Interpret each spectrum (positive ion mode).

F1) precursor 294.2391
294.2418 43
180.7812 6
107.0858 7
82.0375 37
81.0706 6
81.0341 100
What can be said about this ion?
Likely formula C16H33NO2 ([M+Na]+, ion C16H33NNaO2+). Another ion of the same compound would help confirm this. Eluted at 5.2 min.
Assigned peaks: 81.0341 C5H5O+ | 81.0706 C6H9+ | 107.0858 C8H11+ | 294.2418 C16H33NNaO2+ (precursor)

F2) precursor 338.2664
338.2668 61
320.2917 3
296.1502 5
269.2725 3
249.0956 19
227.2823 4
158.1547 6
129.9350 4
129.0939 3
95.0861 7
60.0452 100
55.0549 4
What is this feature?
Ion formula probably C18H37NNaO3+. Another ion of the same compound would help confirm this. Eluted at 5.3 min.
Assigned peaks: 60.0452 C2H6NO+ | 95.0861 C7H11+ | 158.1547 C9H20NO+ | 338.2668 C18H37NNaO3+ (precursor)

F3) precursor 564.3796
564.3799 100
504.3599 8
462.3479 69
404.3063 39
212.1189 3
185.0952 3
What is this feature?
Ion formula probably C34H50N3O4+. Eluted at 5.3 min.
Assigned peaks: 212.1189 C13H14N3+ | 404.3063 C27H38N3+ | 462.3479 C30H44N3O+ | 504.3599 C32H46N3O2+ | 564.3799 C34H50N3O4+ (precursor)

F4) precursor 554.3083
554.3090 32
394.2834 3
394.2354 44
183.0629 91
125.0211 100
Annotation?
Ion formula probably C30H45NNaO7+. Another ion of the same compound would help confirm this. Eluted at 5.5 min.
Assigned peaks: 125.0211 C4H6NaO3+ | 183.0629 C7H12NaO4+ | 394.2354 C23H33NNaO3+ | 554.3090 C30H45NNaO7+ (precursor)

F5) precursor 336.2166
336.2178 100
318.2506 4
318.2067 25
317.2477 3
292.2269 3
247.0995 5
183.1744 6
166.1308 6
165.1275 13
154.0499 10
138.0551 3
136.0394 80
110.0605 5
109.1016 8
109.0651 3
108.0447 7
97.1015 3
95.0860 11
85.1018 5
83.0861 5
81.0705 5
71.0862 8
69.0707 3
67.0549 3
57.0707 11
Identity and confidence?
Tentatively 5-(dodecanoylamino)-2-hydroxybenzoic acid, CCCCCCCCCCCC(=O)Nc1ccc(O)c(C(=O)O)c1 or a related isomer (C19H29NO4, [M+H]+). Eluted at 5.6 min.
Candidates for C19H29NO4 [M+H]+, with the chance of each: 5-(dodecanoylamino)-2-hydroxybenzoic acid, CCCCCCCCCCCC(=O)Nc1ccc(O)c(C(=O)O)c1 (61%) | none of these (39%)
Assigned peaks: 57.0707 C4H9+ | 71.0862 C5H11+ | 81.0705 C6H9+ | 83.0861 C6H11+ | 85.1018 C6H13+ | 95.0860 C7H11+ | 108.0447 C6H6NO+ | 109.1016 C8H13+ | 110.0605 C6H8NO+ | 136.0394 C7H6NO2+ | 138.0551 C7H8NO2+ | 154.0499 C7H8NO3+ | 165.1275 C11H17O+ | 183.1744 C12H23O+ | 318.2067 C19H28NO3+ | 336.2178 C19H30NO4+ (precursor)

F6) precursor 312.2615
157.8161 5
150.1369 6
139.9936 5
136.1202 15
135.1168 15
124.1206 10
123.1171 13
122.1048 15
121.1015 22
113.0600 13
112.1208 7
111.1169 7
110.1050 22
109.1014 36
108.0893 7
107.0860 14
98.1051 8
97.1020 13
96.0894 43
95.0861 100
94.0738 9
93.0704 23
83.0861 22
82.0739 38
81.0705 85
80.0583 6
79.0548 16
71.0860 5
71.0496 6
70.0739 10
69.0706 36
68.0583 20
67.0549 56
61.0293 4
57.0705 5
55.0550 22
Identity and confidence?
Ion formula probably C19H35O3+. What was isolated is the M+1 isotope of that ion. Eluted at 5.7 min.

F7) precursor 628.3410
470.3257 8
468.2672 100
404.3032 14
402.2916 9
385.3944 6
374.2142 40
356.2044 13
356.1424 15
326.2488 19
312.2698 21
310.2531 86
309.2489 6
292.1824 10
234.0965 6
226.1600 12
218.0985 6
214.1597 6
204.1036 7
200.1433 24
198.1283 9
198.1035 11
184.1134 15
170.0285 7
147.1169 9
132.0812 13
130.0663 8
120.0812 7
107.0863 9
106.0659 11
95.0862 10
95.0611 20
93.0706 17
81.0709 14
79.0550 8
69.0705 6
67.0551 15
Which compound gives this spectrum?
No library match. No confident formula. Low-mass fragments fit 147.1169 C11H15+, 132.0812 C9H10N+, 120.0812 C8H10N+, 107.0863 C8H11+, 106.0659 C7H8N+, 95.0862 C7H11+, 95.0611 C5H7N2+, 93.0706 C7H9+, 79.0550 C6H7+, 69.0705 C5H9+. Eluted at 6.0 min.

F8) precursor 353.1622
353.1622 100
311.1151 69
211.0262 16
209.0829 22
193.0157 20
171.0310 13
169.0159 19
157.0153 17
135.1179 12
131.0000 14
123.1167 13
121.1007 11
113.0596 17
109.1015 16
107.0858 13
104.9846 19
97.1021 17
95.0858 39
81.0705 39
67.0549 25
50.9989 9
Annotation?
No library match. Formula candidates: C16H22FN4O4+ (score 0.79, explains 87%); C17H26N2O4P+ (score 0.21, explains 69%). The first would be C16H21FN4O4 as [M+H]+. Under C16H22FN4O4+: peaks explained: 311.1151 C13H16FN4O4+, 211.0262 C7H4FN4O3+, 209.0829 C9H10FN4O+, 169.0159 C5H2FN4O2+, 157.0153 C4H2FN4O2+, 123.1167 C9H15+, 121.1007 C9H13+, 113.0596 C6H9O2+, 109.1015 C8H13+, 107.0858 C8H11+, 97.1021 C7H13+, 95.0858 C7H11+, 81.0705 C6H9+, 67.0549 C5H7+. Mass differences fit C3H6 to 311.1151. Eluted at 6.1 min.

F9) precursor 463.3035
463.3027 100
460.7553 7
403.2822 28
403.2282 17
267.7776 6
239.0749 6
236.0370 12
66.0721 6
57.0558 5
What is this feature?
Ion formula probably C25H44NaO6+. This scan alone may not settle the call. Eluted at 6.1 min.

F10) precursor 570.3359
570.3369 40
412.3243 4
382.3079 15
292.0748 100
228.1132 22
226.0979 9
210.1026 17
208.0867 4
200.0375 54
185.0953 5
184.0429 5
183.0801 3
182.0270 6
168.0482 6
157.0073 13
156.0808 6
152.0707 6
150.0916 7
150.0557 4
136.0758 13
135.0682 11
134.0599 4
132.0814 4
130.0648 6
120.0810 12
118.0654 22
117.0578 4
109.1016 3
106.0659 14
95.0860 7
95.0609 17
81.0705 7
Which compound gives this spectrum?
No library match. No confident formula. Low-mass fragments fit 156.0808 C11H10N+, 152.0707 C8H10NO2+, 150.0916 C9H12NO+, 136.0758 C8H10NO+, 130.0648 C9H8N+, 120.0810 C8H10N+, 118.0654 C8H8N+, 106.0659 C7H8N+, 95.0860 C7H11+, 95.0609 C5H7N2+, 81.0705 C6H9+. Eluted at 6.3 min.

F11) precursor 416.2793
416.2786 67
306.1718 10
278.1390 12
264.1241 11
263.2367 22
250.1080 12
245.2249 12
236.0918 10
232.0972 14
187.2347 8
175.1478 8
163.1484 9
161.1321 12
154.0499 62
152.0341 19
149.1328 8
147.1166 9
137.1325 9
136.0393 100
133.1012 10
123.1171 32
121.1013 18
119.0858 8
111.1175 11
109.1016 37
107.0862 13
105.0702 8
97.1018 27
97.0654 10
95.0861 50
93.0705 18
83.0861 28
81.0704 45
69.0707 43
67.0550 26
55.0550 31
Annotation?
Likely formula C25H37NO4 ([M+H]+, ion C25H38NO4+). Eluted at 6.4 min.
Assigned peaks: 55.0550 C4H7+ | 67.0550 C5H7+ | 69.0707 C5H9+ | 81.0704 C6H9+ | 83.0861 C6H11+ | 93.0705 C7H9+ | 95.0861 C7H11+ | 97.0654 C6H9O+ | 97.1018 C7H13+ | 105.0702 C8H9+ | 107.0862 C8H11+ | 109.1016 C8H13+ | 111.1175 C8H15+ | 119.0858 C9H11+ | 121.1013 C9H13+ | 123.1171 C9H15+ | 133.1012 C10H13+ | 136.0393 C7H6NO2+ | 137.1325 C10H17+ | 147.1166 C11H15+ | 149.1328 C11H17+ | 152.0341 C7H6NO3+ | 154.0499 C7H8NO3+ | 161.1321 C12H17+ | 163.1484 C12H19+ | 175.1478 C13H19+ | 232.0972 C13H14NO3+ | 236.0918 C12H14NO4+ | 250.1080 C13H16NO4+ | 263.2367 C18H31O+ | 264.1241 C14H18NO4+ | 278.1390 C15H20NO4+ | 416.2786 C25H38NO4+ (precursor)

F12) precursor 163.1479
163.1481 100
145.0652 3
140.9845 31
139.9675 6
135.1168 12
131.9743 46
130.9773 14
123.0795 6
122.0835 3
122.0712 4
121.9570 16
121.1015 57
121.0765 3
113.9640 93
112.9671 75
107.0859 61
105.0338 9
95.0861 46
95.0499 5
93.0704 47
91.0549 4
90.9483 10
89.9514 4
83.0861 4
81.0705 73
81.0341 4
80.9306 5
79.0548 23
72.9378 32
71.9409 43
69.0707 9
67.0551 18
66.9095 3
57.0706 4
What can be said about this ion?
The ion is C12H19+. Eluted at 6.4 min.

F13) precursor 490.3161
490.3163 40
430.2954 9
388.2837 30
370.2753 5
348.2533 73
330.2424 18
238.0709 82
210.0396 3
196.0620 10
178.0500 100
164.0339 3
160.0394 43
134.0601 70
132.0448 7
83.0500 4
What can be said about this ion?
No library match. Formula candidates: C28H44NO6+ (score 0.86, explains 87%). Under C28H44NO6+: fragment formulas: 430.2954 C26H40NO4+, 370.2753 C24H36NO2+, 348.2533 C21H34NO3+, 330.2424 C21H32NO2+, 238.0709 C11H12NO5+, 178.0500 C9H8NO3+, 160.0394 C9H6NO2+, 134.0601 C8H8NO+, 132.0448 C8H6NO+. Eluted at 6.5 min.

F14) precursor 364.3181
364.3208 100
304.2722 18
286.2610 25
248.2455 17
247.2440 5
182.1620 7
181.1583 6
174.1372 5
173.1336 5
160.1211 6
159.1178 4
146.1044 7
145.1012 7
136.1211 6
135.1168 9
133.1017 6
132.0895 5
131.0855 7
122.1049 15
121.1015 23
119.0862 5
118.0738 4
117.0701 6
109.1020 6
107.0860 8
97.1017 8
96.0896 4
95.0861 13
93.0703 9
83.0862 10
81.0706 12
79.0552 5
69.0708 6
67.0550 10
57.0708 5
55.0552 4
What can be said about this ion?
The ion is C21H43NNaO2+. Another ion of the same compound would help confirm this. Eluted at 6.5 min.

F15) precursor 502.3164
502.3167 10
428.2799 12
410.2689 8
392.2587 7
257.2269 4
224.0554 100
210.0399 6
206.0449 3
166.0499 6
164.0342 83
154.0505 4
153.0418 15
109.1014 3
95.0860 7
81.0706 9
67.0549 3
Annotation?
Ion formula probably C29H44NO6+. Eluted at 6.7 min.
Assigned peaks: 81.0706 C6H9+ | 95.0860 C7H11+ | 153.0418 C7H7NO3+• | 164.0342 C8H6NO3+ | 166.0499 C8H8NO3+ | 210.0399 C9H8NO5+ | 224.0554 C10H10NO5+ | 392.2587 C26H34NO2+ | 410.2689 C26H36NO3+ | 428.2799 C26H38NO4+ | 502.3167 C29H44NO6+ (precursor)

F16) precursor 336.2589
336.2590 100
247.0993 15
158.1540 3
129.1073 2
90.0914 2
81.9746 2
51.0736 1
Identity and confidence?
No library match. No confident formula. Low-mass fragments fit 90.0914 C4H12NO+. Eluted at 6.7 min.

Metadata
Source: Homo sapiens
Mass spectrometer: Q Exactive
Study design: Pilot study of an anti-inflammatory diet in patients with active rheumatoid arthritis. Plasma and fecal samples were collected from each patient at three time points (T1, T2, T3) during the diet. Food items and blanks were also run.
Extract: methanol-water (1:1)
Treatment: anti-inflammatory diet
Clinical group: rheumatoid arthritis
Method: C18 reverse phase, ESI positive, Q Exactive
Time: visit T3
Material: feces
Dataset: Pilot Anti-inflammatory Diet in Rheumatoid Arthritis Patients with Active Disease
